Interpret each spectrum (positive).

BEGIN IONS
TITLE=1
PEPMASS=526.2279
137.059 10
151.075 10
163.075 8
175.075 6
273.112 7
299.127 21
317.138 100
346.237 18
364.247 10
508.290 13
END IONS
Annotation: Tentatively 4,7'-Epoxy-3'-methoxy-4',5,9,9'-lignanetetrol 9'-glucoside, COc1cc(C2Oc3c(O)cc(CCCO)cc3C2COC2OC(CO)C(O)C(O)C2O)ccc1O or a related isomer (C25H32O11, [M+NH4]+). Class: 2-arylbenzofuran flavonoids. Confidence 0.52. Eluted at 3.8 min.
Peak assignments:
137.059 = C8H9O2+
151.075 = C9H11O2+
163.075 = C10H11O2+
175.075 = C11H11O2+
273.112 = C16H17O4+
299.127 = C18H19O4+
317.138 = C18H21O5+
346.237 = C21H32NO3+
364.247 = C21H34NO4+
Structure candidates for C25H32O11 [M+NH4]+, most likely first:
4,7'-Epoxy-3'-methoxy-4',5,9,9'-lignanetetrol 9'-glucoside, COc1cc(C2Oc3c(O)cc(CCCO)cc3C2COC2OC(CO)C(O)C(O)C2O)ccc1O: 28%
Massonianoside D, COc1cc(C2Oc3c(O)cc(CCCO)cc3C2CO)ccc1OC1OC(CO)C(O)C(O)C1O: 4%
not listed: 68%

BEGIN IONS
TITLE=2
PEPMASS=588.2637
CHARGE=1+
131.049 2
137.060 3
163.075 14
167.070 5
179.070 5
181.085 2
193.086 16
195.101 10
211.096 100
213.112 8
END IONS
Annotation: Tentatively COc1cc(C(O)C(CO)Oc2c(OC)cc(CCCO)cc2OC)ccc1OC1OC(CO)C(O)C(O)C1O or a related isomer (C27H38O13, [M+NH4]+). Class: Lignan glycosides. Confidence 0.51. Eluted at 4.3 min.
Peak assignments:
163.075 = C10H11O2+
167.070 = C9H11O3+
179.070 = C10H11O3+
193.086 = C11H13O3+
195.101 = C11H15O3+
211.096 = C11H15O4+
213.112 = C11H17O4+

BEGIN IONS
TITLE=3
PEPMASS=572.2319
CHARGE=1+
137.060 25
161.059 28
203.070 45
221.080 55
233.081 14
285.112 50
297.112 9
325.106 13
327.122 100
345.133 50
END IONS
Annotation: Ion C26H38NO13+, likely [M+NH4]+ of C26H34O13; structure open. Confidence 1.00. Eluted at 4.0 min.
Peak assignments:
137.060 = C8H9O2+
161.059 = C10H9O2+
203.070 = C12H11O3+
221.080 = C12H13O4+
233.081 = C13H13O4+
285.112 = C17H17O4+
297.112 = C18H17O4+
345.133 = C19H21O6+

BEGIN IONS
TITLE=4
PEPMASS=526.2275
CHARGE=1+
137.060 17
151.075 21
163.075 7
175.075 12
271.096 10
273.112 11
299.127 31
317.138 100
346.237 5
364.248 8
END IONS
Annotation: Tentatively 4,7'-Epoxy-3'-methoxy-4',5,9,9'-lignanetetrol 9'-glucoside, COc1cc(C2Oc3c(O)cc(CCCO)cc3C2COC2OC(CO)C(O)C(O)C2O)ccc1O or a related isomer (C25H32O11, [M+NH4]+). Class: 2-arylbenzofuran flavonoids. Confidence 0.52. Eluted at 3.8 min.
Peak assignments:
137.060 = C8H9O2+
151.075 = C9H11O2+
163.075 = C10H11O2+
175.075 = C11H11O2+
271.096 = C16H15O4+
273.112 = C16H17O4+
299.127 = C18H19O4+
317.138 = C18H21O5+
346.237 = C21H32NO3+
364.248 = C21H34NO4+
Structure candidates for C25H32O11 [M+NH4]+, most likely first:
4,7'-Epoxy-3'-methoxy-4',5,9,9'-lignanetetrol 9'-glucoside, COc1cc(C2Oc3c(O)cc(CCCO)cc3C2COC2OC(CO)C(O)C(O)C2O)ccc1O: 28%
Massonianoside D, COc1cc(C2Oc3c(O)cc(CCCO)cc3C2CO)ccc1OC1OC(CO)C(O)C(O)C1O: 4%
not listed: 68%

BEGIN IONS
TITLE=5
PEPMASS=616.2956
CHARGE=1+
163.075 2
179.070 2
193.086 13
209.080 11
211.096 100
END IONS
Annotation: Ion C29H46NO13+, likely [M+NH4]+ of C29H42O13; structure open. This scan alone may not settle the call. Confidence 0.89. Eluted at 4.2 min.
Peak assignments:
193.086 = C11H13O3+
209.080 = C11H13O4+
211.096 = C11H15O4+

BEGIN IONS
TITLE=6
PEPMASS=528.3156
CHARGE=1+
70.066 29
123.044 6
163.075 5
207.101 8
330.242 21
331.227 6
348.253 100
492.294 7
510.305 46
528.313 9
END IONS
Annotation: Best ion formula, uncertain: C27H46NO9+. Confidence 0.68. Eluted at 4.3 min.
Peak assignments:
70.066 = C4H8N+
123.044 = C7H7O2+
163.075 = C10H11O2+
207.101 = C12H15O3+
330.242 = C21H32NO2+
331.227 = C21H31O3+
348.253 = C21H34NO3+
492.294 = C27H42NO7+
510.305 = C27H44NO8+
528.313 = precursor

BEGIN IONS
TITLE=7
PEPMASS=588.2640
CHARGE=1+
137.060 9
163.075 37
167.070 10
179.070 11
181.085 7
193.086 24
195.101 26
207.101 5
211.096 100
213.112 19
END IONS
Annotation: Tentatively COc1cc(C(O)C(CO)Oc2c(OC)cc(CCCO)cc2OC)ccc1OC1OC(CO)C(O)C(O)C1O or a related isomer (C27H38O13, [M+NH4]+). Class: Lignan glycosides. Confidence 0.51. Eluted at 4.3 min.
Peak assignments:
137.060 = C8H9O2+
163.075 = C10H11O2+
167.070 = C9H11O3+
179.070 = C10H11O3+
181.085 = C10H13O3+
193.086 = C11H13O3+
195.101 = C11H15O3+
207.101 = C12H15O3+
211.096 = C11H15O4+
213.112 = C11H17O4+

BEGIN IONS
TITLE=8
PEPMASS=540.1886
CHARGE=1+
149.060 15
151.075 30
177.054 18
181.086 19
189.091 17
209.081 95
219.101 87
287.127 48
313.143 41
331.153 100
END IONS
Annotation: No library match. Ranked ion formulas (unconfirmed): C28H30NO10+ (score 0.16, explains 98%); C25H34NO10S+ (score 0.09, explains 98%). Eluted at 4.2 min.

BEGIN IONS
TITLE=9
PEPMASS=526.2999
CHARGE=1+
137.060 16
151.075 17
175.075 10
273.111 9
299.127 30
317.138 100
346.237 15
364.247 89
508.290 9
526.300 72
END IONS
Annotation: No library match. Formula: undetermined. Losses from the precursor: C6H10O5 to 364.247, C6H12O6 to 346.237. Eluted at 4.1 min.

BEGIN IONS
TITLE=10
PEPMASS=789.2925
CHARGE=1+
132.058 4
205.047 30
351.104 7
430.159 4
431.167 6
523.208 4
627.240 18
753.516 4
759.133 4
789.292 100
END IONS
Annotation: Best ion formula, uncertain: C37H50NaO17+. Confidence 0.56. Eluted at 4.2 min.
Peak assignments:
205.047 = C9H10NaO4+
351.104 = C15H20NaO8+
430.159 = C21H27NaO8+•
431.167 = C21H28NaO8+
627.240 = C31H40NaO12+
789.292 = precursor

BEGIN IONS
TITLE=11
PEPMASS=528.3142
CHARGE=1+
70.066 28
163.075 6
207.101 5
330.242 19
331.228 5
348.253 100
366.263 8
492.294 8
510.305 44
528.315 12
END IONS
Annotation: Best ion formula, uncertain: C27H46NO9+. Confidence 0.68. Eluted at 4.3 min.
Peak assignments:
70.066 = C4H8N+
163.075 = C10H11O2+
207.101 = C12H15O3+
330.242 = C21H32NO2+
331.228 = C21H31O3+
348.253 = C21H34NO3+
366.263 = C21H36NO4+
492.294 = C27H42NO7+
510.305 = C27H44NO8+
528.315 = precursor

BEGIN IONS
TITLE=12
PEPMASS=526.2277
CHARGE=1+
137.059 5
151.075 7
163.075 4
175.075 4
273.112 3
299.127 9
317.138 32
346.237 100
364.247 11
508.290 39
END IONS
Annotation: Best ion formula, uncertain: C25H36NO11+. Confidence 0.61. Eluted at 3.7 min.
Peak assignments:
137.059 = C8H9O2+
151.075 = C9H11O2+
163.075 = C10H11O2+
299.127 = C18H19O4+
317.138 = C18H21O5+
346.237 = C21H32NO3+
364.247 = C21H34NO4+

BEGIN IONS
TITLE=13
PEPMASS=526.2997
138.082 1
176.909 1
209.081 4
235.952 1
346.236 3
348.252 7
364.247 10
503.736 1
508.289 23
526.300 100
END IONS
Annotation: Best ion formula, uncertain: C27H44NO9+. This scan alone may not settle the call. Confidence 0.78. Eluted at 4.3 min.
Peak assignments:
209.081 = C11H13O4+
348.252 = C21H34NO3+
364.247 = C21H34NO4+
508.289 = C27H42NO8+
526.300 = precursor

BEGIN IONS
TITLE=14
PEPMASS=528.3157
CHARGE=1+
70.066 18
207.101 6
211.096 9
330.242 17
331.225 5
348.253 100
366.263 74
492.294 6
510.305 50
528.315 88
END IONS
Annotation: Best ion formula, uncertain: C27H46NO9+. Confidence 0.68. Eluted at 4.2 min.
Peak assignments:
70.066 = C4H8N+
207.101 = C12H15O3+
211.096 = C11H15O4+
330.242 = C21H32NO2+
348.253 = C21H34NO3+
366.263 = C21H36NO4+
492.294 = C27H42NO7+
510.305 = C27H44NO8+
528.315 = precursor

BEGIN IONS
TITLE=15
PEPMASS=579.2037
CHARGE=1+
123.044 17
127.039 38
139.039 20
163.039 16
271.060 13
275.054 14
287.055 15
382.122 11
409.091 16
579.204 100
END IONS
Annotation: Best ion formula, uncertain: C26H36NaO13+. Confidence 0.63. Eluted at 4.3 min.
Peak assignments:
123.044 = C7H7O2+
127.039 = C6H7O3+
139.039 = C7H7O3+
163.039 = C9H7O3+
271.060 = C15H11O5+
287.055 = C15H11O6+
382.122 = C16H23NaO9+•
579.204 = precursor

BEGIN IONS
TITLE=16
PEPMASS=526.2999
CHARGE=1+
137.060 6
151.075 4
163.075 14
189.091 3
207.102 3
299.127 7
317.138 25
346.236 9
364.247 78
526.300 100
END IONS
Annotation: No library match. Formula: undetermined. Losses from the precursor: C6H10O5 to 364.247, C6H12O6 to 346.236. Eluted at 4.0 min.

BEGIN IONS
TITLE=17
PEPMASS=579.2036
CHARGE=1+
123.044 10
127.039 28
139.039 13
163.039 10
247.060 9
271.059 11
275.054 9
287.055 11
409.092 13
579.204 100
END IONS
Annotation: Best ion formula, uncertain: C26H36NaO13+. Confidence 0.63. Eluted at 4.3 min.
Peak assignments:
123.044 = C7H7O2+
127.039 = C6H7O3+
139.039 = C7H7O3+
163.039 = C9H7O3+
247.060 = C13H11O5+
271.059 = C15H11O5+
287.055 = C15H11O6+
579.204 = precursor

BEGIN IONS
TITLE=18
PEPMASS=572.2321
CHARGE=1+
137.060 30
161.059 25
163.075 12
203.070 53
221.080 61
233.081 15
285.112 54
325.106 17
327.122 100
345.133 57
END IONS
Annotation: Ion C26H38NO13+, likely [M+NH4]+ of C26H34O13; structure open. Confidence 1.00. Eluted at 3.8 min.
Peak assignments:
137.060 = C8H9O2+
161.059 = C10H9O2+
163.075 = C10H11O2+
203.070 = C12H11O3+
221.080 = C12H13O4+
233.081 = C13H13O4+
285.112 = C17H17O4+
345.133 = C19H21O6+

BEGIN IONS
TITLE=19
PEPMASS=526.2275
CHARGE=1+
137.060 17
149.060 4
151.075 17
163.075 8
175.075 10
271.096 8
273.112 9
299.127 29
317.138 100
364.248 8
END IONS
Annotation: Tentatively 4,7'-Epoxy-3'-methoxy-4',5,9,9'-lignanetetrol 9'-glucoside, COc1cc(C2Oc3c(O)cc(CCCO)cc3C2COC2OC(CO)C(O)C(O)C2O)ccc1O or a related isomer (C25H32O11, [M+NH4]+). Class: 2-arylbenzofuran flavonoids. Confidence 0.52. Eluted at 3.8 min.
Peak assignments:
137.060 = C8H9O2+
151.075 = C9H11O2+
163.075 = C10H11O2+
175.075 = C11H11O2+
271.096 = C16H15O4+
273.112 = C16H17O4+
299.127 = C18H19O4+
317.138 = C18H21O5+
364.248 = C21H34NO4+
Structure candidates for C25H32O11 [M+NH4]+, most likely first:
4,7'-Epoxy-3'-methoxy-4',5,9,9'-lignanetetrol 9'-glucoside, COc1cc(C2Oc3c(O)cc(CCCO)cc3C2COC2OC(CO)C(O)C(O)C2O)ccc1O: 28%
Massonianoside D, COc1cc(C2Oc3c(O)cc(CCCO)cc3C2CO)ccc1OC1OC(CO)C(O)C(O)C1O: 4%
not listed: 68%

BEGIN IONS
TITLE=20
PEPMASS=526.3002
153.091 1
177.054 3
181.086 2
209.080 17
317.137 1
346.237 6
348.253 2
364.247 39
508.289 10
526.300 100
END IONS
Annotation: Best ion formula, uncertain: C27H44NO9+. This scan alone may not settle the call. Confidence 0.76. Eluted at 4.2 min.
Peak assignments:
177.054 = C10H9O3+
181.086 = C10H13O3+
209.080 = C11H13O4+
346.237 = C21H32NO3+
348.253 = C21H34NO3+
364.247 = C21H34NO4+
508.289 = C27H42NO8+
526.300 = precursor

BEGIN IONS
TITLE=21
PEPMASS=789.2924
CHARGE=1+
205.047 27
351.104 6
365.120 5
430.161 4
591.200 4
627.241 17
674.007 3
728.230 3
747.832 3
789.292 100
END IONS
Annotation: Best ion formula, uncertain: C37H50NaO17+. Confidence 0.56. Eluted at 4.2 min.
Peak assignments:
205.047 = C9H10NaO4+
351.104 = C15H20NaO8+
365.120 = C16H22NaO8+
627.241 = C31H40NaO12+
789.292 = precursor

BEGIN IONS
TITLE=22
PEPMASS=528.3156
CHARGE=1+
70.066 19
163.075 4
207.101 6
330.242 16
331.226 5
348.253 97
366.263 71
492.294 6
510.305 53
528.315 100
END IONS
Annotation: Best ion formula, uncertain: C27H46NO9+. Confidence 0.68. Eluted at 4.3 min.
Peak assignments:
70.066 = C4H8N+
163.075 = C10H11O2+
207.101 = C12H15O3+
330.242 = C21H32NO2+
331.226 = C21H31O3+
348.253 = C21H34NO3+
366.263 = C21H36NO4+
492.294 = C27H42NO7+
510.305 = C27H44NO8+
528.315 = precursor

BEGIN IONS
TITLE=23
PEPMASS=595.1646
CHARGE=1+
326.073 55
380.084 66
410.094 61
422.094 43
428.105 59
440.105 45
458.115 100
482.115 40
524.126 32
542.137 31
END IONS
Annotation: Composition C27H31O15+; not identified further. This scan alone may not settle the call. Some main peaks are unassigned, so the spectrum may be mixed. Eluted at 3.8 min.

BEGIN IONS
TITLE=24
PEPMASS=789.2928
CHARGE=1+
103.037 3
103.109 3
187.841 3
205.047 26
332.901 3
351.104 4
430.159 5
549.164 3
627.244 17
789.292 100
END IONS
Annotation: Best ion formula, uncertain: C37H50NaO17+. Confidence 0.56. Eluted at 4.3 min.
Peak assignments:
205.047 = C9H10NaO4+
351.104 = C15H20NaO8+
549.164 = C26H29O13+
789.292 = precursor

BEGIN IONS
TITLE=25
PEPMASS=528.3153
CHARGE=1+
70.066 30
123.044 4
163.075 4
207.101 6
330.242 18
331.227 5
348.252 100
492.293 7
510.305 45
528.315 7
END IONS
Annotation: Best ion formula, uncertain: C27H46NO9+. Confidence 0.68. Eluted at 4.3 min.
Peak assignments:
70.066 = C4H8N+
123.044 = C7H7O2+
163.075 = C10H11O2+
330.242 = C21H32NO2+
331.227 = C21H31O3+
348.252 = C21H34NO3+
510.305 = C27H44NO8+
528.315 = precursor

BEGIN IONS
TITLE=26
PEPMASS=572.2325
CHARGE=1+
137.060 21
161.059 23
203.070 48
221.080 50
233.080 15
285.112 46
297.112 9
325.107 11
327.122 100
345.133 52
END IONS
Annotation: Ion C26H38NO13+, likely [M+NH4]+ of C26H34O13; structure open. Confidence 1.00. Eluted at 4.0 min.
Peak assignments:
137.060 = C8H9O2+
161.059 = C10H9O2+
203.070 = C12H11O3+
221.080 = C12H13O4+
233.080 = C13H13O4+
285.112 = C17H17O4+
297.112 = C18H17O4+
345.133 = C19H21O6+

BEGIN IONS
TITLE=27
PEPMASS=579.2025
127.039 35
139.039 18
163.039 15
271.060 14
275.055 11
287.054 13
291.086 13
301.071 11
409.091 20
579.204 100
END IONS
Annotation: Best ion formula, uncertain: C26H36NaO13+. Confidence 0.63. Eluted at 3.8 min.
Peak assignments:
127.039 = C6H7O3+
139.039 = C7H7O3+
163.039 = C9H7O3+
271.060 = C15H11O5+
275.055 = C14H11O6+
287.054 = C15H11O6+
291.086 = C15H15O6+
301.071 = C16H13O6+
579.204 = precursor

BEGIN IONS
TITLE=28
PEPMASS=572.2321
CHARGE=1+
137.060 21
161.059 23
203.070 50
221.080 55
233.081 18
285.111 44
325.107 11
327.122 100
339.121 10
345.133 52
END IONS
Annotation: Ion C26H38NO13+, likely [M+NH4]+ of C26H34O13; structure open. Confidence 1.00. Eluted at 4.0 min.
Peak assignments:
137.060 = C8H9O2+
161.059 = C10H9O2+
203.070 = C12H11O3+
221.080 = C12H13O4+
233.081 = C13H13O4+
285.111 = C17H17O4+
345.133 = C19H21O6+

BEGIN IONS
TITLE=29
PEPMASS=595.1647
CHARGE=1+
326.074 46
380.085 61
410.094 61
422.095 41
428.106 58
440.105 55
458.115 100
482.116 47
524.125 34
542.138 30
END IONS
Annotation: Composition C27H31O15+; not identified further. This scan alone may not settle the call. Some main peaks are unassigned, so the spectrum may be mixed. Eluted at 3.8 min.

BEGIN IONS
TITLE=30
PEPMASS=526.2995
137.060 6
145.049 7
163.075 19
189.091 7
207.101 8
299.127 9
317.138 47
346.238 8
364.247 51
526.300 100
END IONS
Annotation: Ion C27H44NO9+, likely [M+H]+ of C27H43NO9; structure open. This scan alone may not settle the call. Confidence 0.85. Eluted at 3.9 min.
Peak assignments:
137.060 = C8H9O2+
145.049 = C6H9O4+
163.075 = C10H11O2+
189.091 = C12H13O2+
207.101 = C12H15O3+
346.238 = C21H32NO3+
364.247 = C21H34NO4+
526.300 = precursor

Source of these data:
Source: Tilia americana
Instrument: Orbitrap Fusion
Study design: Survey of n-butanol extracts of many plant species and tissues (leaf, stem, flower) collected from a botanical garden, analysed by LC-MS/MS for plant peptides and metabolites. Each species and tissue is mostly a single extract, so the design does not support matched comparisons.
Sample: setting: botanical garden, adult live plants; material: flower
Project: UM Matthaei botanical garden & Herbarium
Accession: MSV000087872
